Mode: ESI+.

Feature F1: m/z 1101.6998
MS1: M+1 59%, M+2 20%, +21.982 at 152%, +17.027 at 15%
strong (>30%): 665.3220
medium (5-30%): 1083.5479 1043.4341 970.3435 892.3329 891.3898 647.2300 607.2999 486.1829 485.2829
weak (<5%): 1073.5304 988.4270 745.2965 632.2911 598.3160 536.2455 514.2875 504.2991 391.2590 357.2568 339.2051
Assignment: [M+H]+ of C60H92N8O11; a weak lead is Aureobasidin A, CCC(C)C1NC(=O)C2CCCN2C(=O)C(Cc2ccccc2)N(C)C(=O)C(Cc2ccccc2)NC(=O)C(C(C)C)N(C)C(=O)C(C(C)CC)OC(=O)C(C(C)(C)O)N(C)C(=O)C(CC(C)C)NC(=O)C(C(C)C)N(C)C1=O or something close to it. A better scan would help confirm this. (p = 0.52). RT 2.5 min. CE 35.
Structure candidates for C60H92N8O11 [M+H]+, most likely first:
Aureobasidin A, CCC(C)C1NC(=O)C2CCCN2C(=O)C(Cc2ccccc2)N(C)C(=O)C(Cc2ccccc2)NC(=O)C(C(C)C)N(C)C(=O)C(C(C)CC)OC(=O)C(C(C)(C)O)N(C)C(=O)C(CC(C)C)NC(=O)C(C(C)C)N(C)C1=O: 52%
CCC(C)C1OC(=O)C(C(C)(C)O)N(C)C(=O)C(CC(C)C)NC(=O)C(C(C)C)N(C)C(=O)C(CC(C)C)NC(=O)C2CCCN2C(=O)C(Cc2ccccc2)N(C)C(=O)C(Cc2ccccc2)NC(=O)C(C(C)C)N(C)C1=O: 6%
CCC(C)C1NC(=O)C2CCCN2C(=O)C(Cc2ccccc2)N(C)C(=O)C(Cc2ccccc2)NC(=O)C(C(C)C)N(C)C(=O)C(C(C)CC)OC(=O)C(C(O)CC)N(C)C(=O)C(CC(C)C)NC(=O)C(C(C)C)N(C)C1=O: 4%
other: 38%

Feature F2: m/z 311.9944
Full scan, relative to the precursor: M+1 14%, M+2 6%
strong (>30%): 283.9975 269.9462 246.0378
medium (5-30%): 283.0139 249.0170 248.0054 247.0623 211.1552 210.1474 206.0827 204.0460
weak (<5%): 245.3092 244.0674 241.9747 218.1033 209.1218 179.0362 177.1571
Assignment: Likely inorganic or metal-containing ion. A better scan would help confirm this. (p = 0.78). RT 2.5 min. CE 35.

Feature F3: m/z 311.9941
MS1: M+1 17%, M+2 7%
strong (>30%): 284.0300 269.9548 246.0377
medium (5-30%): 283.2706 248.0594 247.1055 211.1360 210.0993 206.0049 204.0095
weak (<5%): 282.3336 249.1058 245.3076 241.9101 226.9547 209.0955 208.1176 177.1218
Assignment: Likely inorganic or metal-containing ion. A better scan would help confirm this. (p = 0.78). RT 2.6 min. CE 35.

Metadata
Organism listed for the study: Brassica oleracea var. capitata
Mass spectrometer: LTQ-FT (Thermo Fisher Scientific)
Sample metadata: cultivar: Satsuki Jouou; organism: Brassica oleracea var. capitata; tissue: leaf
Dataset: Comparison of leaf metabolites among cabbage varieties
